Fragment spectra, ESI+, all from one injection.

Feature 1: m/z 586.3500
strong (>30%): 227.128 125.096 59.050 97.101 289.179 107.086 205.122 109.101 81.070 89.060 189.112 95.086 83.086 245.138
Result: By mass alone: 109.101 C8H13+, 107.086 C8H11+, 97.101 C7H13+, 95.086 C7H11+, 89.060 C4H9O2+, 83.086 C6H11+, 81.070 C6H9+, 59.050 C3H7O+. Ranked ion formulas (unconfirmed): C30H53NO8P+, score 0.33. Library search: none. Observed at 226 s.

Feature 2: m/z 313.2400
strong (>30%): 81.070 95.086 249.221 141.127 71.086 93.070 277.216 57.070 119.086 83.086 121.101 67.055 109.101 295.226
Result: By mass alone: 109.101 C8H13+, 95.086 C7H11+, 93.070 C7H9+, 83.086 C6H11+, 81.070 C6H9+, 71.086 C5H11+, 67.055 C5H7+, 57.070 C4H9+. Formula: undetermined. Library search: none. Observed at 228 s.

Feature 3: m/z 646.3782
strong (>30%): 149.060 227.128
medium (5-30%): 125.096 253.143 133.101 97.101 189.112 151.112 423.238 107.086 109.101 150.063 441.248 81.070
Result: Likely formula C32H52O12 ([M+NH4]+, ion C32H56NO12+). Observed at 231 s.
Peak formulas, by exact mass: m/z 81.070 C6H9+ | m/z 97.101 C7H13+ | m/z 107.086 C8H11+ | m/z 109.101 C8H13+ | m/z 133.101 C10H13+ | m/z 149.060 C9H9O2+ | m/z 151.112 C10H15O+ | m/z 189.112 C9H17O4+ | m/z 227.128 C12H19O4+ | m/z 253.143 C14H21O4+ | m/z 423.238 C23H35O7+ | m/z 441.248 C23H37O8+

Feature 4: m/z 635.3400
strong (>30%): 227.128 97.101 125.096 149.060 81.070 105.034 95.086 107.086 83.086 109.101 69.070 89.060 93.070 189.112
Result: Ion formula probably C32H52NaO11+. Another ion of the same compound would help confirm this. Observed at 232 s.
Peak formulas, by exact mass: m/z 69.070 C5H9+ | m/z 81.070 C6H9+ | m/z 83.086 C6H11+ | m/z 89.060 C4H9O2+ | m/z 93.070 C7H9+ | m/z 95.086 C7H11+ | m/z 97.101 C7H13+ | m/z 105.034 C7H5O+ | m/z 107.086 C8H11+ | m/z 109.101 C8H13+ | m/z 149.060 C9H9O2+ | m/z 189.112 C9H17O4+ | m/z 227.128 C12H19O4+

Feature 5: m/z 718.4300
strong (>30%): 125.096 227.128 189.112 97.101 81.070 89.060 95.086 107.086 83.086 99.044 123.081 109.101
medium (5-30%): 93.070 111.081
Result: By mass alone: 109.101 C8H13+, 107.086 C8H11+, 97.101 C7H13+, 95.086 C7H11+, 93.070 C7H9+, 89.060 C4H9O2+, 83.086 C6H11+, 81.070 C6H9+. Ranked ion formulas (unconfirmed): C36H65NO11P+, score 0.22. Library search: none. Observed at 238 s.

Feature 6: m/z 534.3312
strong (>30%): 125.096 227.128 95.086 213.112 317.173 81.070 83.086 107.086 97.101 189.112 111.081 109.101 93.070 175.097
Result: By mass alone: 109.101 C8H13+, 107.086 C8H11+, 97.101 C7H13+, 95.086 C7H11+, 93.070 C7H9+, 83.086 C6H11+, 81.070 C6H9+. Formula: undetermined. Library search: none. Observed at 238 s.

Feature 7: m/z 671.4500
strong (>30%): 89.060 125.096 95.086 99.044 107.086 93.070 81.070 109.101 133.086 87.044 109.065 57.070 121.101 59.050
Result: By mass alone: 109.101 C8H13+, 109.065 C7H9O+, 107.086 C8H11+, 95.086 C7H11+, 93.070 C7H9+, 89.060 C4H9O2+, 87.044 C4H7O2+, 81.070 C6H9+, 59.050 C3H7O+, 57.070 C4H9+. Ranked ion formulas (unconfirmed): C40H63O8+, score 0.29. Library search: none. Observed at 248 s.

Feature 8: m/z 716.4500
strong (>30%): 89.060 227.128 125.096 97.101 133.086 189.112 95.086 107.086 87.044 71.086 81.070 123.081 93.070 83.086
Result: By mass alone: 107.086 C8H11+, 97.101 C7H13+, 95.086 C7H11+, 93.070 C7H9+, 89.060 C4H9O2+, 87.044 C4H7O2+, 83.086 C6H11+, 81.070 C6H9+, 71.086 C5H11+. Ranked ion formulas (unconfirmed): C37H67NO10P+, score 0.18. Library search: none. Observed at 249 s.

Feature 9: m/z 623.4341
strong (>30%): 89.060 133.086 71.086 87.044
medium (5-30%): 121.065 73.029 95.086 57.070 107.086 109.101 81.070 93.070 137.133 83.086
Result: By mass alone: 137.133 C10H17+, 109.101 C8H13+, 107.086 C8H11+, 95.086 C7H11+, 93.070 C7H9+, 89.060 C4H9O2+, 87.044 C4H7O2+, 83.086 C6H11+, 81.070 C6H9+, 73.029 C3H5O2+, 71.086 C5H11+, 57.070 C4H9+. Ranked ion formulas (unconfirmed): C32H63O11+, score 0.09. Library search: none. Observed at 250 s.

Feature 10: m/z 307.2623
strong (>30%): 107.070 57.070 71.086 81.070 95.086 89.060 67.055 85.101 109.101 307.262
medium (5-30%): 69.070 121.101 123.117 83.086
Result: Ion formula probably C20H35O2+. Observed at 290 s.
Peak formulas, by exact mass: m/z 57.070 C4H9+ | m/z 67.055 C5H7+ | m/z 69.070 C5H9+ | m/z 71.086 C5H11+ | m/z 81.070 C6H9+ | m/z 83.086 C6H11+ | m/z 85.101 C6H13+ | m/z 95.086 C7H11+ | m/z 109.101 C8H13+ | m/z 123.117 C9H15+ | m/z 307.262 C20H35O2+ precursor

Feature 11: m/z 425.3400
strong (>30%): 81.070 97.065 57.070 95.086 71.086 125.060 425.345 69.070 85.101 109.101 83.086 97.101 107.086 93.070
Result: Ranked ion formulas (unconfirmed): C29H45O2+, score 0.85. If C29H45O2+: assigned ions: 125.060 C7H9O2+, 109.101 C8H13+, 107.086 C8H11+, 97.101 C7H13+, 97.065 C6H9O+, 95.086 C7H11+, 93.070 C7H9+, 85.101 C6H13+, 83.086 C6H11+, 81.070 C6H9+, 71.086 C5H11+, 69.070 C5H9+, 57.070 C4H9+. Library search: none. Observed at 302 s.

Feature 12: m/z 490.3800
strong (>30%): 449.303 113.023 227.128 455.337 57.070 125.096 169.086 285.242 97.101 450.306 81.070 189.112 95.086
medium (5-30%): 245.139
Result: By mass alone: 113.023 C5H5O3+, 97.101 C7H13+, 95.086 C7H11+, 81.070 C6H9+, 57.070 C4H9+. Formula: undetermined. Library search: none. Observed at 303 s.

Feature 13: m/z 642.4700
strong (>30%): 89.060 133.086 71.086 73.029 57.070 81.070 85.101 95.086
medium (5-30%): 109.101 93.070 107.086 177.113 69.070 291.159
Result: Ion formula probably C32H69NO9P+. Another ion of the same compound would help confirm this. Observed at 307 s.
Peak formulas, by exact mass: m/z 57.070 C4H9+ | m/z 69.070 C5H9+ | m/z 71.086 C5H11+ | m/z 73.029 C3H5O2+ | m/z 81.070 C6H9+ | m/z 85.101 C6H13+ | m/z 93.070 C7H9+ | m/z 95.086 C7H11+ | m/z 107.086 C8H11+ | m/z 109.101 C8H13+ | m/z 291.159 C17H23O4+

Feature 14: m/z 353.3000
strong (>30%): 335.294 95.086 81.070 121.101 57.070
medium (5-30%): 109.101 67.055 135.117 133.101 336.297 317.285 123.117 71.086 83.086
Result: By mass alone: 135.117 C10H15+, 133.101 C10H13+, 123.117 C9H15+, 109.101 C8H13+, 95.086 C7H11+, 83.086 C6H11+, 81.070 C6H9+, 71.086 C5H11+, 67.055 C5H7+, 57.070 C4H9+. Formula: undetermined. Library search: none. Observed at 309 s.

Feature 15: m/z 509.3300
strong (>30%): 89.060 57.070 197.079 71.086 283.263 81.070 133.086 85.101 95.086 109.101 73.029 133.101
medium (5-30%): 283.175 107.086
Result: By mass alone: 133.101 C10H13+, 109.101 C8H13+, 107.086 C8H11+, 95.086 C7H11+, 89.060 C4H9O2+, 85.101 C6H13+, 81.070 C6H9+, 73.029 C3H5O2+, 71.086 C5H11+, 57.070 C4H9+. Formula: undetermined. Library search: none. Observed at 314 s.

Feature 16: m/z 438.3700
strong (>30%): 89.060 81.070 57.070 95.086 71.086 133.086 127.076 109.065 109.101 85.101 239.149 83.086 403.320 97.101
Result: By mass alone: 109.101 C8H13+, 97.101 C7H13+, 95.086 C7H11+, 89.060 C4H9O2+, 85.101 C6H13+, 83.086 C6H11+, 81.070 C6H9+, 71.086 C5H11+, 57.070 C4H9+. Formula: undetermined. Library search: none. Observed at 317 s.

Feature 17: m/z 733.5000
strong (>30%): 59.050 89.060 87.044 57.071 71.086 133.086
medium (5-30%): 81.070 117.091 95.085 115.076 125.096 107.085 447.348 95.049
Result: By mass alone: 107.085 C8H11+, 95.085 C7H11+, 95.049 C6H7O+, 89.060 C4H9O2+, 87.044 C4H7O2+, 81.070 C6H9+, 71.086 C5H11+, 59.050 C3H7O+, 57.071 C4H9+. Ranked ion formulas (unconfirmed): C39H74O10P+, score 0.33. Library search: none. Observed at 317 s.

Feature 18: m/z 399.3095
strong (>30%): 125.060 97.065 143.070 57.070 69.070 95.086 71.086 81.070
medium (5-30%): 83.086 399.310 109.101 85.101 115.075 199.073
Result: Ion formula probably C23H43O5+. Observed at 320 s.
Peak formulas, by exact mass: m/z 57.070 C4H9+ | m/z 69.070 C5H9+ | m/z 71.086 C5H11+ | m/z 81.070 C6H9+ | m/z 83.086 C6H11+ | m/z 85.101 C6H13+ | m/z 95.086 C7H11+ | m/z 97.065 C6H9O+ | m/z 109.101 C8H13+ | m/z 115.075 C6H11O2+ | m/z 125.060 C7H9O2+ | m/z 143.070 C7H11O3+ | m/z 399.310 C23H43O5+ precursor

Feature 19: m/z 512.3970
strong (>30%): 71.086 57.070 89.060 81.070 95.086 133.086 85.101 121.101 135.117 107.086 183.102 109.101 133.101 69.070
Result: By mass alone: 135.117 C10H15+, 133.101 C10H13+, 133.086 C6H13O3+, 109.101 C8H13+, 107.086 C8H11+, 95.086 C7H11+, 89.060 C4H9O2+, 85.101 C6H13+, 81.070 C6H9+, 71.086 C5H11+, 69.070 C5H9+, 57.070 C4H9+. Ranked ion formulas (unconfirmed): C29H54NO6+, score 0.33. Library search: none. Observed at 323 s.

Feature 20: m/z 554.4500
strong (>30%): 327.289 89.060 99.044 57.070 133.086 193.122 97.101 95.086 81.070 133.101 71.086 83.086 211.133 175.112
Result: By mass alone: 133.101 C10H13+, 97.101 C7H13+, 95.086 C7H11+, 89.060 C4H9O2+, 83.086 C6H11+, 81.070 C6H9+, 71.086 C5H11+, 57.070 C4H9+. Formula: undetermined. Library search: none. Observed at 325 s.

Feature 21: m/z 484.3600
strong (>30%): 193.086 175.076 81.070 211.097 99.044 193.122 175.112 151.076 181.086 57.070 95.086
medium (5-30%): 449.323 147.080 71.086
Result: Precursor loses H2O + NH3 to 449.323. By mass alone: 95.086 C7H11+, 81.070 C6H9+, 71.086 C5H11+, 57.070 C4H9+. Ranked ion formulas (unconfirmed): C27H50NO6+, score 0.14. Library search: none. Observed at 328 s.

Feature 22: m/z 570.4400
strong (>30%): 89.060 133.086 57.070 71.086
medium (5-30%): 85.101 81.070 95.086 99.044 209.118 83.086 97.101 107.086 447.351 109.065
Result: By mass alone: 107.086 C8H11+, 97.101 C7H13+, 95.086 C7H11+, 89.060 C4H9O2+, 85.101 C6H13+, 83.086 C6H11+, 81.070 C6H9+, 71.086 C5H11+, 57.070 C4H9+. Formula: undetermined. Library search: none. Observed at 328 s.

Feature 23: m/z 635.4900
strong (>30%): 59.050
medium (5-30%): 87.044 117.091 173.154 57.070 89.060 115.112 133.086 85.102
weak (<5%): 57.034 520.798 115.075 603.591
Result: By mass alone: 89.060 C4H9O2+, 87.044 C4H7O2+, 85.102 C6H13+, 59.050 C3H7O+, 57.070 C4H9+. Ranked ion formulas (unconfirmed): C38H67O7+, score 0.32. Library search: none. Observed at 367 s.

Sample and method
Sample origin: Homo sapiens
MS platform: Q Exactive
Study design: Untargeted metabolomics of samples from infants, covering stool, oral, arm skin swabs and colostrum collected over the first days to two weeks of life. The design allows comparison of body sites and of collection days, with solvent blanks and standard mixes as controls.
Run details: method: C18 reverse phase, positive ESI, Q Exactive; extract: ethanol-water (9:1); time: day 4; material: arm skin swab
